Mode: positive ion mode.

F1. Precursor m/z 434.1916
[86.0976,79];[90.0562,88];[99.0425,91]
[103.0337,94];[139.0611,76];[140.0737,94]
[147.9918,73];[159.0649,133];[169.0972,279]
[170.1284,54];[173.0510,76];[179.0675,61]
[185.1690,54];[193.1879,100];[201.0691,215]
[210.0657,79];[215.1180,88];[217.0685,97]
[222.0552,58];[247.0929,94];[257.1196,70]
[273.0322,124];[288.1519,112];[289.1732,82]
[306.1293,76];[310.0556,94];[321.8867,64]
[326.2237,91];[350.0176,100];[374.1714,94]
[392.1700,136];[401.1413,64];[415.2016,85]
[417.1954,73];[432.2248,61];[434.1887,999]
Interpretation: Mass differences fit C2H4O2 to 374.1714. Fragments with one fitting formula: 170.1284 C8H16N3O+, 169.0972 C8H13N2O2+, 139.0611 C5H7N4O+. Formula: undetermined. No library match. It comes off at 1.0 min.

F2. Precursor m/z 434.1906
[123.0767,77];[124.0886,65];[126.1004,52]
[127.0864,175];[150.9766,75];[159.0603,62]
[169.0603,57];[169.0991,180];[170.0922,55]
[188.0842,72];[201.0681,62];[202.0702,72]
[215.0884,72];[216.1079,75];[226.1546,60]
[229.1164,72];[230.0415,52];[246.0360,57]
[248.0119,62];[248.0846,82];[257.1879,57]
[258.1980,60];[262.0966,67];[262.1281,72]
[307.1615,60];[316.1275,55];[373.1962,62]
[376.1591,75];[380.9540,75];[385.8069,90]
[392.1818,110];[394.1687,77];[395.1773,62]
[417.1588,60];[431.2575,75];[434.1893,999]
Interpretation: Best ion formula, uncertain: C25H28N3O2S+. A better scan would help confirm this. It comes off at 1.1 min.

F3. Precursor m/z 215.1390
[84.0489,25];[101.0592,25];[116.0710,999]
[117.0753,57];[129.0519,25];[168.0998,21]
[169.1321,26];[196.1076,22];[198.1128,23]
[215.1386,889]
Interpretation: Best ion formula, uncertain: C10H19N2O3+. Class: Carboxylic acids and derivatives. Estimated probability 0.61. It comes off at 1.1 min.
Fragment ions: 116.0710: C5H10NO2+ loss of C5H9NO; 215.1386: C10H19N2O3+ (precursor)
Ranked candidates for C10H18N2O3 [M+H]+: Valylproline, CC(C)C(N)C(=O)N1CCCC1C(=O)O, p=16%; other, p=84%

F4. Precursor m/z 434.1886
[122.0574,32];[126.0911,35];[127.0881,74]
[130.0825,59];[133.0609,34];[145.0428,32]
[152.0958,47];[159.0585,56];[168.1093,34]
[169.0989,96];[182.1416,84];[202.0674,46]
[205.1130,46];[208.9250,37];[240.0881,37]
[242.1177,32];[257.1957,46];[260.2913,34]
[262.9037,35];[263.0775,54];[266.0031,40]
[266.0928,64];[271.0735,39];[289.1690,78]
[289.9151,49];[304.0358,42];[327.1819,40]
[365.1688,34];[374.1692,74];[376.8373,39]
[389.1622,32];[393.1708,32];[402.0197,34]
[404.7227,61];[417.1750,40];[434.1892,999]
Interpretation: Best ion formula, uncertain: C25H28N3O2S+. A better scan would help confirm this. It comes off at 1.1 min.

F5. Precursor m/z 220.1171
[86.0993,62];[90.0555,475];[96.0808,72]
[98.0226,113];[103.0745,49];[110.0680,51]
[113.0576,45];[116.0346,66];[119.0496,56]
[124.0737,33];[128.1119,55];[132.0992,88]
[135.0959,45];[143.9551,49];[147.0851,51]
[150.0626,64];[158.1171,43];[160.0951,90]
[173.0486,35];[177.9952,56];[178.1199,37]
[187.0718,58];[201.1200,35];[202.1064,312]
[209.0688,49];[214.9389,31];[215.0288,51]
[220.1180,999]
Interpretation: Tentatively pantothenic acid, CC(C)(CO)C(O)C(=O)NCCC(=O)O (C9H17NO5, [M+H]+). It comes off at 1.3 min.

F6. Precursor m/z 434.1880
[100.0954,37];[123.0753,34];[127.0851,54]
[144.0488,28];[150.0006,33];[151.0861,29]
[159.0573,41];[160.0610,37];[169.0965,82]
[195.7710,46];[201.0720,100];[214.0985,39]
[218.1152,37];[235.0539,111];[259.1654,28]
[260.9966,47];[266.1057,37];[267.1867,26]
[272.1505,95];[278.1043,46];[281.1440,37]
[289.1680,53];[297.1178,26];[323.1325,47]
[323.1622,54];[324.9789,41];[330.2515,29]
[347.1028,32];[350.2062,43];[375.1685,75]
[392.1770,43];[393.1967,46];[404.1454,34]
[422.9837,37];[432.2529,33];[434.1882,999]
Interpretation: Best ion formula, uncertain: C25H28N3O2S+. A better scan would help confirm this. It comes off at 1.3 min.

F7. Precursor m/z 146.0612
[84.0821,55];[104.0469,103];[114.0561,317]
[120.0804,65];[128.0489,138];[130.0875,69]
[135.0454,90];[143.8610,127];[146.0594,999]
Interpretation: Fragments with one fitting formula: 128.0489 C9H6N+. Formula: undetermined. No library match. It comes off at 1.4 min.

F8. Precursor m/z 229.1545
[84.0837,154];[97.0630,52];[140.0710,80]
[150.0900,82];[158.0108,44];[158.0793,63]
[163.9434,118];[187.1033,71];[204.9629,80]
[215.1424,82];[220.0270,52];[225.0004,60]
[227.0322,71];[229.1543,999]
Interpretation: Ion formula C11H21N2O3+; adduct and structure open. A better scan would help confirm this. It comes off at 1.5 min.

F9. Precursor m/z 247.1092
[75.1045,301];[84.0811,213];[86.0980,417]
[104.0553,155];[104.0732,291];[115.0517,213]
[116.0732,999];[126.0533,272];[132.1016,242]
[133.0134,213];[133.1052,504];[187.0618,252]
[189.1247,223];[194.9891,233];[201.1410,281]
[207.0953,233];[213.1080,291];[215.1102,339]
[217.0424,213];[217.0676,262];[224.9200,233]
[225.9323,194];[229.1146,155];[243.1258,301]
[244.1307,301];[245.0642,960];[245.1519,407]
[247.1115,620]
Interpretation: Fragments with one fitting formula: 132.1016 C6H14NO2+, 84.0811 C5H10N+. Formula: undetermined. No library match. It comes off at 1.6 min.

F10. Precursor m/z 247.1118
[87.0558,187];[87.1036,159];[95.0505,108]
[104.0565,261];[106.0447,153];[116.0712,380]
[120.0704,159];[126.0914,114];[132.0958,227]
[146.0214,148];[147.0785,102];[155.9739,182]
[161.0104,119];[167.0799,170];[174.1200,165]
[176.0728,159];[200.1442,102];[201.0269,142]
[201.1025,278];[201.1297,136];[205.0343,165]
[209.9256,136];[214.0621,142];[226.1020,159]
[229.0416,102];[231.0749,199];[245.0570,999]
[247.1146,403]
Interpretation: Best ion formula, uncertain: C10H19N2O3S+. A better scan would help confirm this. It comes off at 1.7 min.

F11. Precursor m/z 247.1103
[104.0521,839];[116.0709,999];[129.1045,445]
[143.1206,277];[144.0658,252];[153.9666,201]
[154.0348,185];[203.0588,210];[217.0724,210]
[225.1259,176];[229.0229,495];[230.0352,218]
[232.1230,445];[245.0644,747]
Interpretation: Best ion formula, uncertain: C10H19N2O3S+. A better scan would help confirm this. It comes off at 1.7 min.

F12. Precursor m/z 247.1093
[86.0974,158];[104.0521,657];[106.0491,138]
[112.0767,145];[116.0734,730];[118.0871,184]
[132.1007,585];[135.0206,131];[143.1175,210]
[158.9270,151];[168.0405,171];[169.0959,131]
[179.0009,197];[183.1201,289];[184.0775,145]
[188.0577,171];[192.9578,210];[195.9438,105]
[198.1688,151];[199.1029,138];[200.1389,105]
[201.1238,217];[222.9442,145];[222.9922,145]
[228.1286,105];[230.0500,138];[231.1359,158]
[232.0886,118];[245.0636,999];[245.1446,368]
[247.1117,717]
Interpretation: Best ion formula, uncertain: C10H19N2O3S+. A better scan would help confirm this. It comes off at 1.7 min.

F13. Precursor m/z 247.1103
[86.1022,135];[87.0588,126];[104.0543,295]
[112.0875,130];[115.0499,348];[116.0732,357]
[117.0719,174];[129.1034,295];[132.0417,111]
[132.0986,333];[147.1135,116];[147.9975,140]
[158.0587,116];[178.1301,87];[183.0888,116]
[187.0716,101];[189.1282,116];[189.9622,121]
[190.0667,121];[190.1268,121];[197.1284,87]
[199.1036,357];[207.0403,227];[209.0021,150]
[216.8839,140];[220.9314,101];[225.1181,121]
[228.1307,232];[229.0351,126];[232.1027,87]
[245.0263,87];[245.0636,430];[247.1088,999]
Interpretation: Fragments with one fitting formula: 147.1135 C6H15N2O2+, 115.0499 C4H7N2O2+. Formula: undetermined. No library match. It comes off at 1.7 min.

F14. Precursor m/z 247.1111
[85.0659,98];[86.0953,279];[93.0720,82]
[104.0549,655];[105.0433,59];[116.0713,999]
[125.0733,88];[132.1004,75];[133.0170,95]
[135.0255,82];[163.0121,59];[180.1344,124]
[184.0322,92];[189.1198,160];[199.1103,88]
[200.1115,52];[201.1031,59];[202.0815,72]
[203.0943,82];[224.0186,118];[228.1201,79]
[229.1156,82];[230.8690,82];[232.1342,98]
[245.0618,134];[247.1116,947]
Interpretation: Best ion formula, uncertain: C10H19N2O3S+. A better scan would help confirm this. It comes off at 1.8 min.

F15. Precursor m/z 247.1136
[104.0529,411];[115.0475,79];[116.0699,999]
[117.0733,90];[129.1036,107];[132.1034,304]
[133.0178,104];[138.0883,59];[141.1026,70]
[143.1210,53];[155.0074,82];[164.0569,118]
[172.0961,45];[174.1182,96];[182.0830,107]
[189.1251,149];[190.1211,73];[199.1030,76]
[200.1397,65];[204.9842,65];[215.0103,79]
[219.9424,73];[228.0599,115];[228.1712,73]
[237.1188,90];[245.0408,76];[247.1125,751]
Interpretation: Formula: undetermined. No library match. It comes off at 1.8 min.

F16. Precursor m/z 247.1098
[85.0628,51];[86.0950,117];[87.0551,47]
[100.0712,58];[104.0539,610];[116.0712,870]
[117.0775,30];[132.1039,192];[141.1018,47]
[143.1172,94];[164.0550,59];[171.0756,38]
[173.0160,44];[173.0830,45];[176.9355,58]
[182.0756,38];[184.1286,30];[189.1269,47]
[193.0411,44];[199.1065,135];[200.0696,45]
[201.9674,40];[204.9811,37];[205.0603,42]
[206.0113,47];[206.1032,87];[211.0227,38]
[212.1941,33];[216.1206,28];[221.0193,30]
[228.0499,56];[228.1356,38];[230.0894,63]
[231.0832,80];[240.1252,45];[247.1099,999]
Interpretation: [M+H]+ of C10H18N2O3S; a weak lead is Methionylproline, CSCCC(N)C(=O)N1CCCC1C(=O)O or something close to it. A better scan would help confirm this. Estimated probability 0.57. It comes off at 1.8 min.
Fragment ions: 87.0551: C3H7N2O+; 104.0539: C4H10NS+; 116.0712: C5H10NO2+; 141.1018: C7H13N2O+; 143.1172: C7H15N2O+; 171.0756: C7H11N2O3+ loss of C3H8S; 247.1099: C10H19N2O3S+ (precursor)
Ranked candidates for C10H18N2O3S [M+H]+: Methionylproline, CSCCC(N)C(=O)N1CCCC1C(=O)O, p=57%; other, p=43%

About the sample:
Source: Homo sapiens
Instrument: maXis impact HD
Run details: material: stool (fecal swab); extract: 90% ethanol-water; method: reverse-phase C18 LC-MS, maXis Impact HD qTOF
Data set: American Gut Phase 1 - Metabolomics
